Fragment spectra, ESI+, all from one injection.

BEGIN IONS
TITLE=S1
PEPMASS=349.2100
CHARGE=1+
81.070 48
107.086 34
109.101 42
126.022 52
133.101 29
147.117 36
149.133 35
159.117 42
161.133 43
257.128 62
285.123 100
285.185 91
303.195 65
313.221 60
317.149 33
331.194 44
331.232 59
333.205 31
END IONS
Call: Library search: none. No confident formula. By mass alone: 161.133 C12H17+, 159.117 C12H15+, 149.133 C11H17+, 147.117 C11H15+, 133.101 C10H13+, 109.101 C8H13+, 107.086 C8H11+, 81.070 C6H9+. It comes off at 3.6 min.

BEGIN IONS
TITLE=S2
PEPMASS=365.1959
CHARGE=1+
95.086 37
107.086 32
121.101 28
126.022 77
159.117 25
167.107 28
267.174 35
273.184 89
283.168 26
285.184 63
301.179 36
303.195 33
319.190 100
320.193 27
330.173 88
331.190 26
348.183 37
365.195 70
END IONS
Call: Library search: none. No confident formula. Neutral losses: CH2O2 to 319.190, CH2O2 + H2O to 301.179. By mass alone: 159.117 C12H15+, 121.101 C9H13+, 107.086 C8H11+, 95.086 C7H11+. It comes off at 3.6 min.

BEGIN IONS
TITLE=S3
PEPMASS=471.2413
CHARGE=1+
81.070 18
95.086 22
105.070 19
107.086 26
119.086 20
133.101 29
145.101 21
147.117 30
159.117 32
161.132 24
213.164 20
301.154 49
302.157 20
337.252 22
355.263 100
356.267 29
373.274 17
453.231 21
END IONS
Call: Best ion formula, uncertain: C24H39O7S+. Class: Steroids and steroid derivatives. (p = 0.74). It comes off at 3.7 min.
Fragment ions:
  453.231 C24H37O6S+ (loss of H2O)
  373.274 C24H37O3+ (loss of H2O4S)
  213.164 C16H21+
  161.132 C12H17+
  159.117 C12H15+
  147.117 C11H15+
  145.101 C11H13+
  133.101 C10H13+
  119.086 C9H11+
  107.086 C8H11+
  105.070 C8H9+
  95.086 C7H11+
  81.070 C6H9+

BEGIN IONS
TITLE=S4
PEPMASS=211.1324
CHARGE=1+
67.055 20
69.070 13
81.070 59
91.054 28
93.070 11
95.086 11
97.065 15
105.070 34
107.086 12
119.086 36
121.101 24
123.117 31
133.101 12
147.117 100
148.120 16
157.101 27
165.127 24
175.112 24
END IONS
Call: Tentatively the lipid FA 12:2;O2 (C12H20O4, [M+H-H2O]+). (p = 0.51). It comes off at 3.6 min.
Fragment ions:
  175.112 C12H15O+ (loss of 2 H2O)
  165.127 C11H17O+ (loss of CH2O2)
  157.101 C12H13+ (loss of 3 H2O)
  147.117 C11H15+ (loss of CH2O2 + H2O)
  133.101 C10H13+ (loss of C2H6O3)
  123.117 C9H15+ (loss of C3H4O3)
  121.101 C9H13+ (loss of C3H6O3)
  119.086 C9H11+ (loss of C3H8O3)
  107.086 C8H11+ (loss of C4H8O3)
  105.070 C8H9+ (loss of C4H10O3)
  97.065 C6H9O+ (loss of C6H10O2)
  95.086 C7H11+ (loss of C5H8O3)
  93.070 C7H9+ (loss of C5H10O3)
  91.054 C7H7+ (loss of C5H12O3)
  81.070 C6H9+ (loss of C6H10O3)
  69.070 C5H9+ (loss of C7H10O3)
  67.055 C5H7+ (loss of C7H12O3)

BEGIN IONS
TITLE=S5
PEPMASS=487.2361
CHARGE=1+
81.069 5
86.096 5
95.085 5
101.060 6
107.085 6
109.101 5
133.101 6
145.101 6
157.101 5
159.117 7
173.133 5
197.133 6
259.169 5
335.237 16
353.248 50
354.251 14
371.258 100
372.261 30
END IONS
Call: Composition C24H39O8S+; not identified further. This scan alone may not settle the call. It comes off at 3.7 min.

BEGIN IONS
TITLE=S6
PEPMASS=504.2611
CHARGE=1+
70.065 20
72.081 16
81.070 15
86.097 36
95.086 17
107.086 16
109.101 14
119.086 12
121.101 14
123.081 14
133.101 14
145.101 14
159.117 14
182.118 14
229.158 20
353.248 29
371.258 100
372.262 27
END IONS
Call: Composition C24H42NO8S+; not identified further. Class: Steroids and steroid derivatives. (p = 0.99). It comes off at 3.6 min.
Fragment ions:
  229.158 C16H21O+
  182.118 C10H16NO2+
  159.117 C12H15+
  145.101 C11H13+
  133.101 C10H13+
  123.081 C8H11O+
  121.101 C9H13+
  119.086 C9H11+
  109.101 C8H13+
  107.086 C8H11+
  95.086 C7H11+
  81.070 C6H9+

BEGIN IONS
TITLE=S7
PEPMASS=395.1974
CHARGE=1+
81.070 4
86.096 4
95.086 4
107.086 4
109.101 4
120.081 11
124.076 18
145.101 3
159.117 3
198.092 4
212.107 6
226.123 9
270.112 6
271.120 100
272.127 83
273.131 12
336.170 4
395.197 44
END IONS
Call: Best ion formula, uncertain: C23H27N2O4+. (p = 0.81). It comes off at 3.7 min.
Fragment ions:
  395.197 precursor
  272.127 C16H18NO3+ (loss of C7H9NO)
  270.112 C16H16NO3+ (loss of C7H11NO)
  226.123 C15H16NO+ (loss of C8H11NO3)
  212.107 C14H14NO+ (loss of C9H13NO3)
  198.092 C13H12NO+ (loss of C10H15NO3)
  124.076 C7H10NO+
  120.081 C8H10N+
  81.070 C6H9+

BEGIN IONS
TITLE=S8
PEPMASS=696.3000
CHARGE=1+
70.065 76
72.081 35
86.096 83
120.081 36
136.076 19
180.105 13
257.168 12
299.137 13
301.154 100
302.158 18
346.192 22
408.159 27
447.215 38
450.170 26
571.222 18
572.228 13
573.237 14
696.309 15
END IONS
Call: Likely formula C35H45N5O8S ([M+H]+, ion C35H46N5O8S+). Class: Tetrapyrroles and derivatives. This scan alone may not settle the call. (p = 0.70). It comes off at 3.5 min.
Fragment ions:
  696.309 precursor
  257.168 C13H25N2OS+
  180.105 C7H18NO2S+
  136.076 C8H10NO+
  120.081 C8H10N+
  86.096 C5H12N+
  72.081 C4H10N+
  70.065 C4H8N+

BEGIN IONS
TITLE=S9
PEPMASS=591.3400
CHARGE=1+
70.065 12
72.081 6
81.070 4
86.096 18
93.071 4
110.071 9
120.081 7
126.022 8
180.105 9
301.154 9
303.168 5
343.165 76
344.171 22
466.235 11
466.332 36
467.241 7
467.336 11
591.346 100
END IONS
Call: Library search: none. No confident formula. By mass alone: 120.081 C8H10N+, 93.071 C7H9+, 86.096 C5H12N+, 81.070 C6H9+, 72.081 C4H10N+, 70.065 C4H8N+. It comes off at 3.7 min.

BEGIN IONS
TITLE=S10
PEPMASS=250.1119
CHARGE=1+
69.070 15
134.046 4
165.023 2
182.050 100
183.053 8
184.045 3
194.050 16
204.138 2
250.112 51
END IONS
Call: Tentatively N-(3-methylbut-2-enyl)-2-methylsulfanyl-7H-purin-6-amine, CSc1nc(NCC=C(C)C)c2[nH]cnc2n1 (C11H15N5S, [M+H]+). Class: Imidazopyrimidines. (p = 0.69). It comes off at 3.7 min.
Structure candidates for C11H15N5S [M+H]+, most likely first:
  N-(3-methylbut-2-enyl)-2-methylsulfanyl-7H-purin-6-amine, CSc1nc(NCC=C(C)C)c2[nH]cnc2n1 0.69
  something else 0.31
Fragment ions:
  250.112 precursor
  194.050 C7H8N5S+ (loss of C4H8)
  182.050 C6H8N5S+ (loss of C5H8)
  69.070 C5H9+ (loss of C6H7N5S)

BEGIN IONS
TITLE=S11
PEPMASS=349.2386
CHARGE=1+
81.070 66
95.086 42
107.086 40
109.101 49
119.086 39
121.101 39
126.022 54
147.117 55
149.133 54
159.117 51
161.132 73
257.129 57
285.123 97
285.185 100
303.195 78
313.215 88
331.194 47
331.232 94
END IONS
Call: Likely formula C21H32O4 ([M+H]+, ion C21H33O4+). (p = 0.72). It comes off at 3.6 min.
Structure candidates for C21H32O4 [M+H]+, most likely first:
  Alfadolone, CC12CC(=O)C3C(CCC4CC(O)CCC43C)C1CCC2C(=O)CO 0.39
  CC(=O)C1(O)CCC2C3CCC4CC(O)CCC4(C)C3C(=O)CC21C 0.10
  something else 0.51
Fragment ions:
  313.215 C21H29O2+ (loss of 2 H2O)
  303.195 C19H27O3+ (loss of C2H6O)
  285.185 C19H25O2+ (loss of C2H8O2)
  161.132 C12H17+ (loss of C9H16O4)
  159.117 C12H15+ (loss of C9H18O4)
  149.133 C11H17+
  147.117 C11H15+
  121.101 C9H13+
  119.086 C9H11+
  109.101 C8H13+
  107.086 C8H11+
  95.086 C7H11+
  81.070 C6H9+

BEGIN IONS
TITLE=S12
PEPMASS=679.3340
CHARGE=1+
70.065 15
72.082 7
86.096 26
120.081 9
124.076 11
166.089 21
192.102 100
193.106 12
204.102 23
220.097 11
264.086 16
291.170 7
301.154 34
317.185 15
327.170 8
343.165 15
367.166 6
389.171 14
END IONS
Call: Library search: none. No confident formula. By mass alone: 120.081 C8H10N+, 86.096 C5H12N+, 72.082 C4H10N+, 70.065 C4H8N+. It comes off at 3.6 min.

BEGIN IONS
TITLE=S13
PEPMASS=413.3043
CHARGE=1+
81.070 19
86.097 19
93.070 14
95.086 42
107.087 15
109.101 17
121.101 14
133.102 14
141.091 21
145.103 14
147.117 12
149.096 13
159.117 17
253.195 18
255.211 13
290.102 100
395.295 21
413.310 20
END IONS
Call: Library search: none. No confident formula. Neutral losses: H2O to 395.295. By mass alone: 159.117 C12H15+, 147.117 C11H15+, 133.102 C10H13+, 121.101 C9H13+, 109.101 C8H13+, 107.087 C8H11+, 95.086 C7H11+, 93.070 C7H9+, 86.097 C5H12N+, 81.070 C6H9+. It comes off at 3.6 min.

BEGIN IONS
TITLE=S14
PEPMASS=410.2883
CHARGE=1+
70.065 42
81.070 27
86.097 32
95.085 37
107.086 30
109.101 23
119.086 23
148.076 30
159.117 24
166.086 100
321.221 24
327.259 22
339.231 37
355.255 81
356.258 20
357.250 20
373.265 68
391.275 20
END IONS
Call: Best ion formula, uncertain: C23H40NO5+. Class: Steroids and steroid derivatives. (p = 0.79). It comes off at 3.7 min.
Fragment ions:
  339.231 C23H31O2+ (loss of H9NO3)
  321.221 C23H29O+ (loss of H11NO4)
  166.086 C9H12NO2+
  159.117 C12H15+
  119.086 C9H11+
  109.101 C8H13+
  107.086 C8H11+
  95.085 C7H11+
  81.070 C6H9+

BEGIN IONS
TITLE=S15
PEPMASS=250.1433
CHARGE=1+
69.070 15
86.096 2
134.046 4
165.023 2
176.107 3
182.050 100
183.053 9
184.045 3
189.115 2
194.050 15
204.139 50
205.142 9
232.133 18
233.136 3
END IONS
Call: Composition C14H20NO3+; not identified further. It comes off at 3.7 min.

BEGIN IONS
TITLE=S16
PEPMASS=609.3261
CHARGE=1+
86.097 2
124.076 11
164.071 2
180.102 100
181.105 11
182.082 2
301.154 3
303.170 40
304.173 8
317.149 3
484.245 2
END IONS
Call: Best ion formula, uncertain: C33H45N4O7+. Class: Tetrapyrroles and derivatives. (p = 0.87). It comes off at 3.6 min.
Fragment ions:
  303.170 C17H23N2O3+
  180.102 C10H14NO2+
  124.076 C7H10NO+

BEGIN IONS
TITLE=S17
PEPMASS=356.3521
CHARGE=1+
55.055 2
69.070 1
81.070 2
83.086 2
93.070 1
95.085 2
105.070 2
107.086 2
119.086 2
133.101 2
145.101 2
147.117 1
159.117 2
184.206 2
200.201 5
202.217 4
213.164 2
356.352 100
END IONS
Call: Best ion formula, uncertain: C22H46NO2+. This scan alone may not settle the call. (p = 0.82). It comes off at 3.7 min.
Fragment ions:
  356.352 precursor
  202.217 C12H28NO+ (loss of C10H18O)
  200.201 C12H26NO+ (loss of C10H20O)
  184.206 C12H26N+ (loss of C10H20O2)
  147.117 C11H15+
  133.101 C10H13+
  119.086 C9H11+
  107.086 C8H11+
  105.070 C8H9+
  95.085 C7H11+
  93.070 C7H9+
  83.086 C6H11+
  81.070 C6H9+
  69.070 C5H9+
  55.055 C4H7+

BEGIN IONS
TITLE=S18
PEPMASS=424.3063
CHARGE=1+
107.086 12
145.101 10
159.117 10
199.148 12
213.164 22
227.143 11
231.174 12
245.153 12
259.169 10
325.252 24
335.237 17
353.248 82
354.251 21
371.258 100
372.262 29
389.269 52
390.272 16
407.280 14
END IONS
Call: Likely 3-alpha-7-beta-12-keto, CC(CCC(=O)O)C1CCC2C3C(O)CC4CC(O)CCC4(C)C3CC(=O)C12C or a close isomer (C24H38O5, [M+NH4]+). Class: Steroids and steroid derivatives. (p = 0.85). It comes off at 3.7 min.
Structure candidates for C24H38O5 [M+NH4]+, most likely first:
  3-alpha-7-beta-12-keto, CC(CCC(=O)O)C1CCC2C3C(O)CC4CC(O)CCC4(C)C3CC(=O)C12C 0.47
  CC(CCC(=O)O)C1CCC2C3C(=O)C(O)C4CC(O)CCC4(C)C3CCC12C 0.05
  3alpha,12beta-Dihydroxy-11-oxo-5beta-cholan-24-oic Acid, CC(CCC(=O)O)C1CCC2C3CCC4CC(O)CCC4(C)C3C(=O)C(O)C12C 0.04
  CC(CCC(=O)O)C1CCC2C3OC(=O)CC4CC(O)CCC4(C)C3CCC12C 0.03
  CC(CCC(=O)O)C1CC(=O)C2C3CCC4CC(O)CCC4(C)C3CC(O)C12C 0.03
  something else 0.38
Fragment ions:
  407.280 C24H39O5+ (loss of NH3)
  389.269 C24H37O4+ (loss of H2O + NH3)
  371.258 C24H35O3+ (loss of 2 H2O + NH3)
  353.248 C24H33O2+ (loss of H9NO3)
  335.237 C24H31O+ (loss of H11NO4)
  325.252 C23H33O+ (loss of CH9NO4)
  231.174 C16H23O+ (loss of C8H19NO4)
  227.143 C16H19O+ (loss of C8H23NO4)
  213.164 C16H21+
  199.148 C15H19+
  159.117 C12H15+
  145.101 C11H13+
  107.086 C8H11+

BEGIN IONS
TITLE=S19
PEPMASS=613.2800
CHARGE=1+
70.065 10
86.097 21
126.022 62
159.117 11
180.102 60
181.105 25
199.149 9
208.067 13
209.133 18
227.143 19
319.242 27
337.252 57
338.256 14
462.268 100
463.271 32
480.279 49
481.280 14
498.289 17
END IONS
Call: Tentatively 3-Sulfocholyltaurine, CC(CCC(=O)NCCS(=O)(=O)O)C1CCC2C3C(O)CC4CC(OS(=O)(=O)O)CCC4(C)C3CC(O)C12C or a related isomer (C26H45NO10S2, [M+NH4]+). Class: Steroids and steroid derivatives. (p = 0.51). It comes off at 3.7 min.
Structure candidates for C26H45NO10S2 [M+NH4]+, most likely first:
  3-Sulfocholyltaurine, CC(CCC(=O)NCCS(=O)(=O)O)C1CCC2C3C(O)CC4CC(OS(=O)(=O)O)CCC4(C)C3CC(O)C12C 0.13
  CC(CCC(=O)NCCS(=O)(=O)O)C1CCC2C3C(OS(=O)(=O)O)CC4CC(O)CCC4(C)C3CC(O)C12C 0.06
  CC(CCC(=O)NCCS(=O)(=O)O)C1CCC2C3C(OS(=O)(=O)O)C(O)C4CC(O)CCC4(C)C3CCC12C 0.04
  something else 0.77
Fragment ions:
  498.289 C23H48NO6S2+ (loss of C3HNO4)
  227.143 C16H19O+
  199.149 C15H19+
  180.102 C10H14NO2+
  159.117 C12H15+
  126.022 C2H8NO3S+
  86.097 C5H12N+
  70.065 C4H8N+

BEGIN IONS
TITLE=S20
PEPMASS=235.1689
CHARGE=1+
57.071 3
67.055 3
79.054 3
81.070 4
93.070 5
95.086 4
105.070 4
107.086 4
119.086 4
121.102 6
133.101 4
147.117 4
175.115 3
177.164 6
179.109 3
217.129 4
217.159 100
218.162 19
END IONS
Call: Tentatively Valerenic acid, CC(=CC1CCC(C)C2CCC(C)=C12)C(=O)O or a related isomer (C15H22O2, [M+H]+). (p = 0.56). It comes off at 3.7 min.
Structure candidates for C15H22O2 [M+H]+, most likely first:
  Valerenic acid, CC(=CC1CCC(C)C2CCC(C)=C12)C(=O)O 0.42
  something else 0.58
Fragment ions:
  217.159 C15H21O+ (loss of H2O)
  177.164 C13H21+ (loss of C2H2O2)
  133.101 C10H13+ (loss of C5H10O2)
  121.102 C9H13+ (loss of C6H10O2)
  95.086 C7H11+ (loss of C8H12O2)
  93.070 C7H9+ (loss of C8H14O2)
  81.070 C6H9+ (loss of C9H14O2)

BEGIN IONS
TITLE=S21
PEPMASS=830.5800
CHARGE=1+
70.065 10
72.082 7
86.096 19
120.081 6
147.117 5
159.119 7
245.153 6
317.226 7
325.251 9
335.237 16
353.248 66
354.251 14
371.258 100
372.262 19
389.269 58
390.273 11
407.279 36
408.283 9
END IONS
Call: Likely 3-alpha-7-beta-12-keto, CC(CCC(=O)O)C1CCC2C3C(O)CC4CC(O)CCC4(C)C3CC(=O)C12C (C24H38O5, [2M+NH4]+). Class: Steroids and steroid derivatives. This ion alone may not settle the call. (p = 0.70). It comes off at 3.7 min.
Fragment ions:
  407.279 C24H39O5+
  389.269 C24H37O4+
  371.258 C24H35O3+
  353.248 C24H33O2+
  335.237 C24H31O+
  325.251 C23H33O+
  317.226 C24H29+
  245.153 C16H21O2+
  147.117 C11H15+
  120.081 C8H10N+
  86.096 C5H12N+
  72.082 C4H10N+
  70.065 C4H8N+

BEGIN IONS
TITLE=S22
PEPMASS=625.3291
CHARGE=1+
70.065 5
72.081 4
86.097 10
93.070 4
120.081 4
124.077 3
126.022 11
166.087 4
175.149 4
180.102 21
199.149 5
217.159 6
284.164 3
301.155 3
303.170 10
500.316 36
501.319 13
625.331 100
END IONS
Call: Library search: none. No confident formula. By mass alone: 120.081 C8H10N+, 93.070 C7H9+, 86.097 C5H12N+, 72.081 C4H10N+, 70.065 C4H8N+. It comes off at 3.7 min.

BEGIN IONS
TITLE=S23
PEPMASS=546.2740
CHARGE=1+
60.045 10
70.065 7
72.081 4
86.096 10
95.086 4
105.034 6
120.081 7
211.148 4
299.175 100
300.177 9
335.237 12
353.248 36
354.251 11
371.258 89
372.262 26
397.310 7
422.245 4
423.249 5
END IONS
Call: Best ion formula, uncertain: C26H44NO9S+. (p = 0.52). It comes off at 3.7 min.
Fragment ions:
  371.258 C24H35O3+ (loss of C2H9NO6S)
  353.248 C24H33O2+ (loss of C2H11NO7S)
  335.237 C24H31O+
  105.034 C7H5O+

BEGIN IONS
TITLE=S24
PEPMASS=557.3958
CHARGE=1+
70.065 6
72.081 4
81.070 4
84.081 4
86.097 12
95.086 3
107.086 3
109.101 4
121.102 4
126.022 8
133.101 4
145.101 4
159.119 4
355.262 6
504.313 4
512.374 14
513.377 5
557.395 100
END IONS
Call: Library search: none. No confident formula. Neutral losses: CH3NO to 512.374. By mass alone: 145.101 C11H13+, 133.101 C10H13+, 121.102 C9H13+, 109.101 C8H13+, 107.086 C8H11+, 95.086 C7H11+, 86.097 C5H12N+, 84.081 C5H10N+, 81.070 C6H9+, 72.081 C4H10N+, 70.065 C4H8N+. It comes off at 3.7 min.

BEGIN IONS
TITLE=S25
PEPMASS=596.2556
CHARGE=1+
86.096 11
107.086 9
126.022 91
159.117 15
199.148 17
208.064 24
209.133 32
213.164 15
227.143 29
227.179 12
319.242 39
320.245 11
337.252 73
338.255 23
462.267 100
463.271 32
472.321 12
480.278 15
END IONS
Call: Tentatively 3-Sulfocholyltaurine, CC(CCC(=O)NCCS(=O)(=O)O)C1CCC2C3C(O)CC4CC(OS(=O)(=O)O)CCC4(C)C3CC(O)C12C or a related isomer (C26H45NO10S2, [M+H]+). Class: Steroids and steroid derivatives. (p = 0.52). It comes off at 3.7 min.
Structure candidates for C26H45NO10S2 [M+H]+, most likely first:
  3-Sulfocholyltaurine, CC(CCC(=O)NCCS(=O)(=O)O)C1CCC2C3C(O)CC4CC(OS(=O)(=O)O)CCC4(C)C3CC(O)C12C 0.40
  CC(CCC(=O)NCCS(=O)(=O)O)C1CCC2C3C(OS(=O)(=O)O)CC4CC(O)CCC4(C)C3CC(O)C12C 0.13
  CC(CCC(=O)NCCS(=O)(=O)O)C1CCC2C3C(OS(=O)(=O)O)C(O)C4CC(O)CCC4(C)C3CCC12C 0.06
  something else 0.41
Fragment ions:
  337.252 C24H33O+
  319.242 C24H31+
  227.179 C17H23+
  227.143 C16H19O+
  213.164 C16H21+
  209.133 C16H17+
  208.064 C7H14NO4S+
  199.148 C15H19+
  159.117 C12H15+
  126.022 C2H8NO3S+
  107.086 C8H11+
  86.096 C5H12N+

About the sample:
Sample origin: Mus musculus
Instrument: Q Exactive
Treatment: air (control)
Method: RPLC positive mode Q Exactive
Genotype: Ldlr knockout
Health: healthy
Material: feces
Medium: high-fat diet
Time: age 16 weeks
Project: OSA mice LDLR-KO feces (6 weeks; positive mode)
